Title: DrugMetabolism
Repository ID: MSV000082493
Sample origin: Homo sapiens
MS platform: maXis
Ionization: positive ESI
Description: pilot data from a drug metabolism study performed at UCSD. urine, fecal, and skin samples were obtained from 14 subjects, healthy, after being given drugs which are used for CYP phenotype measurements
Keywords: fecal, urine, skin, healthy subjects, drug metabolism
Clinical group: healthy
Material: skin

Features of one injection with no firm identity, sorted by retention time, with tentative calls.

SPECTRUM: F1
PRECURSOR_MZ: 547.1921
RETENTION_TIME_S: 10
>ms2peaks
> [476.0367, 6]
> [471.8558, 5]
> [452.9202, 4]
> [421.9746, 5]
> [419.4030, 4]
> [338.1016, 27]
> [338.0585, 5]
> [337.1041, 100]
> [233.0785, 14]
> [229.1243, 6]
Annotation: Tentative formulas, best first: C26H31N2O11+ (50% of fragment height).

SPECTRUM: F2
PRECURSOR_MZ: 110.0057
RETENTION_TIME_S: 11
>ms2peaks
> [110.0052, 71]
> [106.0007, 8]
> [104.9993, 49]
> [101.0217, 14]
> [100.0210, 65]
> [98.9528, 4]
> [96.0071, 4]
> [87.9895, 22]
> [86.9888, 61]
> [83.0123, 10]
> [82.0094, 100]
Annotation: Ion formula C5H4NS+; adduct and structure open. This ion alone may not settle the call. Much of the strong signal is not assigned to this ion.

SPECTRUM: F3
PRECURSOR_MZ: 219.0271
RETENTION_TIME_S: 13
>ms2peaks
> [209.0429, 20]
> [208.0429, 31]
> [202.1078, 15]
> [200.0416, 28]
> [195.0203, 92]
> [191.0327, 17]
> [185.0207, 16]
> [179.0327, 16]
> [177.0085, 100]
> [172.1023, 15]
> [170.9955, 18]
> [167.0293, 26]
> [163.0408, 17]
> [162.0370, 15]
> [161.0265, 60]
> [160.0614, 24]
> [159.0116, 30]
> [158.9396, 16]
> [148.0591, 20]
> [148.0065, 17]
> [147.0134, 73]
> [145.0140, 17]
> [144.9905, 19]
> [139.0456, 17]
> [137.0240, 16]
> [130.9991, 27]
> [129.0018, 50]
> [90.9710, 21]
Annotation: Losses from the precursor: CO to 191.0327.

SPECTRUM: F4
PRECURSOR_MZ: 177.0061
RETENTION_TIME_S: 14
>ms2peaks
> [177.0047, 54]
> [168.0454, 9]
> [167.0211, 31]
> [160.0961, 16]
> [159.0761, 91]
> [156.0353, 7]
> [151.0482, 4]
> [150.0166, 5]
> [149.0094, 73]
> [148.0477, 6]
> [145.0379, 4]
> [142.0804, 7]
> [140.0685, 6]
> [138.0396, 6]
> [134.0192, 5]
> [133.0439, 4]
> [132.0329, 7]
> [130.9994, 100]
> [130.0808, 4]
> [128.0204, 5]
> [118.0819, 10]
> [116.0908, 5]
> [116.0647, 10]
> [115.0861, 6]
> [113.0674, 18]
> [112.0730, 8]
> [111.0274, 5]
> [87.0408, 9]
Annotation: Losses from the precursor: CO to 149.0094, CH2O2 to 130.9994.

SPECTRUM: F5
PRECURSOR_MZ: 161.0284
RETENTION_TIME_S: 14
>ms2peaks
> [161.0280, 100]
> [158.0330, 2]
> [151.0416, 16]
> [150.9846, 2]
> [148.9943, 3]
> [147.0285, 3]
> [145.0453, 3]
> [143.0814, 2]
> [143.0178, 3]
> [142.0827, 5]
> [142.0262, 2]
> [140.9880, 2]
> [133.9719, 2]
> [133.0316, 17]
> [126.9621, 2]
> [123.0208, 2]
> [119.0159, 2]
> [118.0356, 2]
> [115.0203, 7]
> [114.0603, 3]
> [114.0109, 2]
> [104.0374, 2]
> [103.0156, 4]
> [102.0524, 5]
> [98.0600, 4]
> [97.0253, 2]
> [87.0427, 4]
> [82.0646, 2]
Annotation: Losses from the precursor: H2O to 143.0178.

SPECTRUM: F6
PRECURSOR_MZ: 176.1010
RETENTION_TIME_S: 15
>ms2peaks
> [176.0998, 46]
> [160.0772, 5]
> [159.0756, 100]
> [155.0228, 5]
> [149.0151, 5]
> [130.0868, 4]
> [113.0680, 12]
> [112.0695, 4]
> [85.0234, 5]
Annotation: Tentatively Citrulline, NC(=O)NCCCC(N)C(=O)O (C6H13N3O3, [M+H]+). This scan alone may not settle the call.
Possible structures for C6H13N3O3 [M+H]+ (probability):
- Citrulline, NC(=O)NCCCC(N)C(=O)O: 0.67
- other: 0.33
Annotated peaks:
- 159.0756 C6H11N2O3+

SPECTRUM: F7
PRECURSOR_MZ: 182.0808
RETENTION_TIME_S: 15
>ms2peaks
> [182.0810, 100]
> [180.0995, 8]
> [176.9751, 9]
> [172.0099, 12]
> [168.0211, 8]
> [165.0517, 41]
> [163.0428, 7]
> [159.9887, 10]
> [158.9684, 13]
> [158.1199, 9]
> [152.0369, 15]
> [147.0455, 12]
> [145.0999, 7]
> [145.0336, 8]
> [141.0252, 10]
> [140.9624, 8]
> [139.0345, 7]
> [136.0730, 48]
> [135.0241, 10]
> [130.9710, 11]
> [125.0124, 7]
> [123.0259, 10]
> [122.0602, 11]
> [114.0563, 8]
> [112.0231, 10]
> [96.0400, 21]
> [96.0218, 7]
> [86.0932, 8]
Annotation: Tentative composition C9H12NO3+.

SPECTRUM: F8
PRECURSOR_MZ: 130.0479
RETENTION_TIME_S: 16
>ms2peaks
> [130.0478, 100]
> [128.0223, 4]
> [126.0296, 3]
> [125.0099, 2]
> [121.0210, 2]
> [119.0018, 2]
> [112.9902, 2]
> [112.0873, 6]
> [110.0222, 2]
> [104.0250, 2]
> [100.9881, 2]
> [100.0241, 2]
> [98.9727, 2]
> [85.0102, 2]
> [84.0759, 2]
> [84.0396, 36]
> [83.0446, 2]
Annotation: Ion formula C3H9NNaO3+; adduct and structure open. This scan alone may not settle the call.

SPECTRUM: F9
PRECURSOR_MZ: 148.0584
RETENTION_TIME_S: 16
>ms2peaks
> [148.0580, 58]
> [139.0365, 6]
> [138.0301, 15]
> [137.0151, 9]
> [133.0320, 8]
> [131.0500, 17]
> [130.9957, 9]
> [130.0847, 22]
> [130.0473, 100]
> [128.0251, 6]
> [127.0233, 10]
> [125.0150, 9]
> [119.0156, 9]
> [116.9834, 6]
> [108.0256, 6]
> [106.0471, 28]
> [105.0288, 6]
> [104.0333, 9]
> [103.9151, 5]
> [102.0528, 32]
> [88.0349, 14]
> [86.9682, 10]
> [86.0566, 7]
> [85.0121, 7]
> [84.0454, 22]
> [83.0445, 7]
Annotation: Tentative composition C3H11NNaO4+. This ion alone may not settle the call.

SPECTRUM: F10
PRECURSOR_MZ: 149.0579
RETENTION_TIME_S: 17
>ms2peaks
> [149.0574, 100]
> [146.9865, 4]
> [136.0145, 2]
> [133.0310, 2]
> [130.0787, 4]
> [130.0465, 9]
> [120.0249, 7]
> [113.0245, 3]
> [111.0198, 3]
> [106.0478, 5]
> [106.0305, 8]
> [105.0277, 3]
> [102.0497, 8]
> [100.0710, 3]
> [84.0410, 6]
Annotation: No confident match or formula.

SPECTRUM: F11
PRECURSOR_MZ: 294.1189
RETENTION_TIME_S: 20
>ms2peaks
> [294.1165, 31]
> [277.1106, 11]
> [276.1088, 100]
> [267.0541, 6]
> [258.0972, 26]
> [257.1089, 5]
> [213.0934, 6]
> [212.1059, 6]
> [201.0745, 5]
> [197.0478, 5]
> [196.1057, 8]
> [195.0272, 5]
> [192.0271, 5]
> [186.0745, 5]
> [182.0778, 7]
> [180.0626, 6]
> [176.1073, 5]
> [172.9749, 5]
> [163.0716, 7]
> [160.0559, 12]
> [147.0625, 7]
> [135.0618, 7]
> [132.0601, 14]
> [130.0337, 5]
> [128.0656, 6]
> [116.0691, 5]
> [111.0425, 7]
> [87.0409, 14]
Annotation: Tentative composition C12H16N5O4+. This ion alone may not settle the call.
Annotated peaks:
- 294.1165 precursor
- 276.1088 C12H14N5O3+
- 258.0972 C12H12N5O2+
- 201.0745 C10H9N4O+
- 196.1057 C9H14N3O2+
- 192.0271 C9H6NO4+
- 186.0745 C8H12NO4+
- 163.0716 C5H11N2O4+
- 116.0691 C5H10NO2+
- 111.0425 C6H7O2+

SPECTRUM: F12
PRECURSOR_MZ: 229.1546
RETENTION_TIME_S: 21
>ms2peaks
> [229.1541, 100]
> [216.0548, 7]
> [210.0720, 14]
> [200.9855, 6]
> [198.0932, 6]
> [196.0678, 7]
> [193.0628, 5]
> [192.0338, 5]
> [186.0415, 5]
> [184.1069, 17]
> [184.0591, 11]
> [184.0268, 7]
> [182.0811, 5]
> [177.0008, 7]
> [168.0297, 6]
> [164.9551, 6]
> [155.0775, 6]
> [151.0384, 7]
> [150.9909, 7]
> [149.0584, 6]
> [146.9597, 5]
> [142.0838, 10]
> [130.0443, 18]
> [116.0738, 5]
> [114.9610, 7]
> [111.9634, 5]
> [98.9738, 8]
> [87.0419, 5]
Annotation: Tentative composition C11H21N2O3+. The call may need more than this one scan.

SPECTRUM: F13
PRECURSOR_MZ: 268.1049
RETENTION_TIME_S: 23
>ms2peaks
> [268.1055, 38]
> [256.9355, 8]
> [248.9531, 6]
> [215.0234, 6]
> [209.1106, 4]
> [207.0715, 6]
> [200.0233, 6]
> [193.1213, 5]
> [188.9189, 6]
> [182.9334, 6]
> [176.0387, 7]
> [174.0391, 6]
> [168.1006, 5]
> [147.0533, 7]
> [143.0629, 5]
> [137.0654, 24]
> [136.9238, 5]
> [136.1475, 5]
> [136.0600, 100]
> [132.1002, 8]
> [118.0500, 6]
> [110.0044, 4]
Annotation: Ion C10H14N5O4+, likely [M+H]+ of C10H13N5O4; structure open. This scan alone may not settle the call.
Annotated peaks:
- 268.1055 precursor
- 174.0391 C7H4N5O+
- 118.0500 C4H8NO3+

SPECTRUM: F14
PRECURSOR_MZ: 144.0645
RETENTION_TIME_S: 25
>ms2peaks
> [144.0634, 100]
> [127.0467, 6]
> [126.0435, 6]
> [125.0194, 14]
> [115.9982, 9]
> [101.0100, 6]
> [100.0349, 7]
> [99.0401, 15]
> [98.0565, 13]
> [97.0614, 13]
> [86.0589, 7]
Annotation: Tentative composition C4H11NNaO3+. This scan alone may not settle the call.

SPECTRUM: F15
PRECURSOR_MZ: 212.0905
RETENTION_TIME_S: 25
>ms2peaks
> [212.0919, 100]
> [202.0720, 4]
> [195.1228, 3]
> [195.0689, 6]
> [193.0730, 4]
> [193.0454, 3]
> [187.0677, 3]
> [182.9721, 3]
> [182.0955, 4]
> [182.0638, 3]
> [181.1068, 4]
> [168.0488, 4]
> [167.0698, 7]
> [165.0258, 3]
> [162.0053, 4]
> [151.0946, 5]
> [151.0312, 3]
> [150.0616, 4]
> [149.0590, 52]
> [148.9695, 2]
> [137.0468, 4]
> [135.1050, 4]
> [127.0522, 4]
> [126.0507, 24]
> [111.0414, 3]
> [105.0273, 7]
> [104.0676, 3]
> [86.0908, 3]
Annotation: Tentative composition C10H14NO4+. This scan alone may not settle the call.
Annotated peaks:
- 212.0919 precursor
- 167.0698 C9H11O3+
- 149.0590 C9H9O2+

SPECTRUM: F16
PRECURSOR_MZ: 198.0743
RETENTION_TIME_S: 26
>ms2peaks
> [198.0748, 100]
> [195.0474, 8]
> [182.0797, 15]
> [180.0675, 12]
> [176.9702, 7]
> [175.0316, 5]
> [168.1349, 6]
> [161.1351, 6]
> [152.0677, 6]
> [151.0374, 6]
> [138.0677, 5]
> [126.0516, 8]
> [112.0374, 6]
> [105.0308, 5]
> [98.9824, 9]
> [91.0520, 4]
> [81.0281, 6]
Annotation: Tentative composition C9H12NO4+. This scan alone may not settle the call.

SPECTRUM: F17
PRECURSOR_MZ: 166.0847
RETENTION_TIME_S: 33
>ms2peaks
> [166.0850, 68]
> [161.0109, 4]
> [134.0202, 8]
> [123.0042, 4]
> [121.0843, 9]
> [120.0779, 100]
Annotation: Tentative composition C9H12NO2+. This scan alone may not settle the call.

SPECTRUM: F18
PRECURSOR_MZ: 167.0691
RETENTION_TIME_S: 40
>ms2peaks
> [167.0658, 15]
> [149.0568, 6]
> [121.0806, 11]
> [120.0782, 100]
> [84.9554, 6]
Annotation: Tentative composition C9H11O3+. Much of the strong signal is not assigned to this ion.

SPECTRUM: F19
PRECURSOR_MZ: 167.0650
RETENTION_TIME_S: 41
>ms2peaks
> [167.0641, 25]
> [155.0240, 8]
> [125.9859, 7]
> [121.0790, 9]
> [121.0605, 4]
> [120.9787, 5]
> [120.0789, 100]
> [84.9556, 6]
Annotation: Tentative formulas, best first: C8H11N2S+ (39% of fragment height).
